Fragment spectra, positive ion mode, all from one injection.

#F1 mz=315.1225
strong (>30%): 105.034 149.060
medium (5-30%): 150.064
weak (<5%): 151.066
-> [M+H]+ of C18H18O5; probably Diethylene glycol dibenzoate, O=C(OCCOCCOC(=O)c1ccccc1)c1ccccc1 or a near isomer. Elutes at 130 s.
Assigned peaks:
149.060: C9H9O2+
105.034: C7H5O+
Candidates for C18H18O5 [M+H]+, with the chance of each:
Diethylene glycol dibenzoate, O=C(OCCOCCOC(=O)c1ccccc1)c1ccccc1, p=0.42
other, p=0.58

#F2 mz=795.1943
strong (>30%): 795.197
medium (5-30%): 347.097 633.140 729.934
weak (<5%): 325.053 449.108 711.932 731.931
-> Tentative composition C33H40NaO21+. Elutes at 200 s.
Assigned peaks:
795.197: C33H40NaO21+ precursor
325.053: C12H14NaO9+
Candidates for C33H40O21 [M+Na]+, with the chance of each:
Kaempferol 3-gentiobioside-7-glucoside, O=c1c(OC2OC(COC3OC(CO)C(O)C(O)C3O)C(O)C(O)C2O)c(-c2ccc(O)cc2)oc2cc(OC3OC(CO)C(O)C(O)C3O)cc(O)c12, p=0.08
O=c1cc(-c2ccc(O)c(O)c2)oc2cc(OC3OC(CO)C(O)C(O)C3OC3OC(CO)C(O)C(O)C3OC3OC(CO)C(O)C(O)C3O)cc(O)c12, p=0.05
O=c1cc(-c2ccc(O)c(O)c2)oc2cc(OC3OC(CO)C(O)C(O)C3OC3OC(CO)C(O)C(OC4OC(CO)C(O)C(O)C4O)C3O)cc(O)c12 (in silico), p=0.04
other, p=0.83

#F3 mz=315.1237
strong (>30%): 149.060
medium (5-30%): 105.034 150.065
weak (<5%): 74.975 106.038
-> [M+H]+ of C18H18O5; probably Diethylene glycol dibenzoate, O=C(OCCOCCOC(=O)c1ccccc1)c1ccccc1 or a near isomer. Elutes at 245 s.
Assigned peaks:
149.060: C9H9O2+
105.034: C7H5O+
Candidates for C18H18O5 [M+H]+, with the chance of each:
Diethylene glycol dibenzoate, O=C(OCCOCCOC(=O)c1ccccc1)c1ccccc1, p=0.42
other, p=0.58

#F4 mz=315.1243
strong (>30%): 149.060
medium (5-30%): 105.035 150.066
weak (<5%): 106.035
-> Tentatively Diethylene glycol dibenzoate, O=C(OCCOCCOC(=O)c1ccccc1)c1ccccc1 (C18H18O5, [M+H]+). A better scan would help confirm this. Elutes at 162 s.
Assigned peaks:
149.060: C9H9O2+
Candidates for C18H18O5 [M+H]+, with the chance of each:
Diethylene glycol dibenzoate, O=C(OCCOCCOC(=O)c1ccccc1)c1ccccc1, p=0.68
other, p=0.32

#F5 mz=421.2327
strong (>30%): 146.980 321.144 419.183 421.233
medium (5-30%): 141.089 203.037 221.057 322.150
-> The ion is C18H39NaO7P+. A better scan would help confirm this. Elutes at 439 s.

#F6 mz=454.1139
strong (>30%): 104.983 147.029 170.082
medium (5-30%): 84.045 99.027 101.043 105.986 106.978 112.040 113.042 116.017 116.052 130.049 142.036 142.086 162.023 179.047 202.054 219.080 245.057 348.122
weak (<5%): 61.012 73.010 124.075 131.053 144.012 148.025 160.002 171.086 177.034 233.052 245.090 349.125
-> Ranked ion formulas (unconfirmed): C18H25NNaO9S+ (86% of fragment height). Fragments with one fitting formula: 170.082 C8H12NO3+, 130.049 C5H8NO3+, 112.040 C5H6NO2+. Elutes at 271 s.

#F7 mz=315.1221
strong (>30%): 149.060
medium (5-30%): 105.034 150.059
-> [M+H]+ of C18H18O5; probably Diethylene glycol dibenzoate, O=C(OCCOCCOC(=O)c1ccccc1)c1ccccc1 or a near isomer. Elutes at 100 s.
Assigned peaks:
149.060: C9H9O2+
105.034: C7H5O+
Candidates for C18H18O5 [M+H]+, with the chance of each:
Diethylene glycol dibenzoate, O=C(OCCOCCOC(=O)c1ccccc1)c1ccccc1, p=0.42
other, p=0.58

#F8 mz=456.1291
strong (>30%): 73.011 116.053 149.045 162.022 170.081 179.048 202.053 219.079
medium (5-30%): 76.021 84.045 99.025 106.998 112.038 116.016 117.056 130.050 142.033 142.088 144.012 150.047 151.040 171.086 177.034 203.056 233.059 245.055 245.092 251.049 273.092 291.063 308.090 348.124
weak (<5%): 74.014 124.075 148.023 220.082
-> Tentative composition C16H30N3O6S3+. Likely class: Carboxylic acids and derivatives. Elutes at 275 s.
Assigned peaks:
291.063: C14H15N2OS2+
273.092: C11H17N2O4S+
245.092: C13H13N2O3+
245.055: C12H9N2O4+
233.059: C8H13N2O4S+
202.053: C8H12NO3S+
170.081: C8H12NO3+
162.022: C5H8NO3S+
151.040: C8H7O3+
148.023: C4H6NO5+
144.012: C5H6NO2S+
142.033: C6H8NOS+
130.050: C5H8NO3+
116.053: C5H10NS+
116.016: C4H6NOS+
84.045: C4H6NO+
76.021: C2H6NS+
73.011: C3H5S+

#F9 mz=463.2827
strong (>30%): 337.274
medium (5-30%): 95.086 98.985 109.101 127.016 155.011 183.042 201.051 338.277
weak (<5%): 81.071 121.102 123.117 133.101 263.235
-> Tentatively CCCCCC=CCC=CCCCCCCCC(=O)OCC(O)COP(=O)(O)OCC or a related isomer (C23H43O7P, [M+H]+). Likely class: Glycerophospholipids. Elutes at 449 s.
Assigned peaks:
337.274: C21H37O3+
183.042: C5H12O5P+
155.011: C3H8O5P+
127.016: C2H8O4P+
109.101: C8H13+
98.985: H4O4P+
95.086: C7H11+
Candidates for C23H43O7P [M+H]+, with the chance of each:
CCCCCC=CCC=CCCCCCCCC(=O)OCC(O)COP(=O)(O)OCC, p=0.41
CCCCCC=CCC=CCCCCCCCC(=O)OC(CO)COP(=O)(O)OCC (in silico), p=0.05
other, p=0.54

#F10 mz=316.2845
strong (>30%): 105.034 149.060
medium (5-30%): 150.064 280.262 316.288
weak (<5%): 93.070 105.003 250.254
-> Tentative composition C18H38NO3+. Elutes at 371 s.

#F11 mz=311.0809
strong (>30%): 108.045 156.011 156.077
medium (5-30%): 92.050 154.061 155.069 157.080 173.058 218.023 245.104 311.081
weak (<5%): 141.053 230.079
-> Likely Sulfadimethoxine, COc1cc(NS(=O)(=O)c2ccc(N)cc2)nc(OC)n1 (C12H14N4O4S, [M+H]+). Likely class: Benzene and substituted derivatives. Elutes at 262 s.
Assigned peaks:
311.081: C12H15N4O4S+ precursor
245.104: C12H13N4O2+
218.023: C6H8N3O4S+ (*S(=O)(=O)Nc1cc(OC)nc(OC)n1)
156.077: C6H10N3O2+ (*Nc1cc(OC)nc(OC)n1)
156.011: C6H6NO2S+ (*S(=O)(=O)c1ccc(N)cc1)
154.061: C6H8N3O2+ (*Nc1cc(OC)nc(OC)n1)
108.045: C6H6NO+
92.050: C6H6N+ (*c1ccc(N)cc1)
Candidates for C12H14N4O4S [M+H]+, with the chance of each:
Sulfadimethoxine, COc1cc(NS(=O)(=O)c2ccc(N)cc2)nc(OC)n1, p=0.79
sulphamoprine, COc1cc(OC)nc(NS(=O)(=O)c2ccc(N)cc2)n1, p=0.09
Sulfadoxine, COc1ncnc(NS(=O)(=O)c2ccc(N)cc2)c1OC, p=0.05
other, p=0.07

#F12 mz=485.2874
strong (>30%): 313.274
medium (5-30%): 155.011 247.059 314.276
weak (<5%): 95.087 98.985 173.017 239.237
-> Probably LPG 16:0, C22H45O9P, as [M+H]+. Elutes at 430 s.
Assigned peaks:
313.274: C19H37O3+
247.059: C6H16O8P+
239.237: C16H31O+
155.011: C3H8O5P+

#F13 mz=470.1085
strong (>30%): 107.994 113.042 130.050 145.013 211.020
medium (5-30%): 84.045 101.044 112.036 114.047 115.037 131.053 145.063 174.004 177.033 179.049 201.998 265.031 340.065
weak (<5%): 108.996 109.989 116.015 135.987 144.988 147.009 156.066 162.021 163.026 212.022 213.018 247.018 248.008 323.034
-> Ranked ion formulas (unconfirmed): C15H24N3O12S+ (84% of fragment height). Fragments with one fitting formula: 130.050 C5H8NO3+, 84.045 C4H6NO+. Elutes at 209 s.

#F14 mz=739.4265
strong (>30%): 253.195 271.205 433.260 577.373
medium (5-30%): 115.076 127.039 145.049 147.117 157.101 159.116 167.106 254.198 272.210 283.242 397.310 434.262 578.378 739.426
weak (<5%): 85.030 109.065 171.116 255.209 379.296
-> Tentatively CC(CCC1(O)OC2CC3C4CC=C5CC(OC6OC(CO)C(O)C(O)C6O)CCC5(C)C4CCC3(C)C2C1C)COC1OC(CO)C(O)C(O)C1O or a related isomer (C39H64O14, [M+H-H2O]+). Likely class: Steroids and steroid derivatives. Elutes at 279 s.
Assigned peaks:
739.426: C39H63O13+ precursor
577.373: C33H53O8+
433.260: C25H37O6+
397.310: C27H41O2+
283.242: C21H31+
271.205: C19H27O+
253.195: C19H25+
167.106: C10H15O2+
159.116: C12H15+
157.101: C12H13+
147.117: C11H15+
145.049: C6H9O4+
127.039: C6H7O3+
115.076: C6H11O2+
109.065: C7H9O+
Candidates, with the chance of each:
CC(CCC1(O)OC2CC3C4CC=C5CC(OC6OC(CO)C(O)C(O)C6O)CCC5(C)C4CCC3(C)C2C1C)COC1OC(CO)C(O)C(O)C1O as [M+H-H2O]+, p=0.13
Funkioside C, CC1CCC2(OC1)OC1CC3C4CC=C5CC(OC6OC(CO)C(OC7OC(CO)C(O)C(O)C7O)C(O)C6O)CCC5(C)C4CCC3(C)C1C2C as [M+H]+, p=0.13
Melongoside F, CC1CCC2(OC1)OC1CC3C4CC=C5CC(OC6OC(CO)C(O)C(O)C6OC6OC(CO)C(O)C(O)C6O)CCC5(C)C4CCC3(C)C1C2C as [M+H]+, p=0.07
CC1CCC2(OC1)OC1CC3C4CC=C5CC(OC6OC(CO)C(O)C(OC7OC(CO)C(O)C(O)C7O)C6O)CCC5(C)C4CCC3(C)C1C2C as [M+H]+, p=0.04
other, p=0.63

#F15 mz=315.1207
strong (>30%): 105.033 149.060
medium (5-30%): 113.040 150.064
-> [M+H]+ of C18H18O5; probably Diethylene glycol dibenzoate, O=C(OCCOCCOC(=O)c1ccccc1)c1ccccc1 or a near isomer. Elutes at 337 s.
Assigned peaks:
149.060: C9H9O2+
105.033: C7H5O+
Candidates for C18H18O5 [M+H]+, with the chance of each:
Diethylene glycol dibenzoate, O=C(OCCOCCOC(=O)c1ccccc1)c1ccccc1, p=0.42
other, p=0.58

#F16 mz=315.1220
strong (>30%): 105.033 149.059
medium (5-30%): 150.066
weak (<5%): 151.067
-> [M+H]+ of C18H18O5; probably Diethylene glycol dibenzoate, O=C(OCCOCCOC(=O)c1ccccc1)c1ccccc1 or a near isomer. Elutes at 202 s.
Assigned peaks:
149.059: C9H9O2+
105.033: C7H5O+
Candidates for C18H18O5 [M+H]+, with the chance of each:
Diethylene glycol dibenzoate, O=C(OCCOCCOC(=O)c1ccccc1)c1ccccc1, p=0.42
other, p=0.58

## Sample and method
Source given for the study: food metagenome
MS platform: maXis
Study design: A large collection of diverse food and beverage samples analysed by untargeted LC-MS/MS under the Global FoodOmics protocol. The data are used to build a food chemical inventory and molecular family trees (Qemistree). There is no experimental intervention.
Method: dilution 1x
Material: long green onion
Study: GFOP - subsets - Qemistree
MassIVE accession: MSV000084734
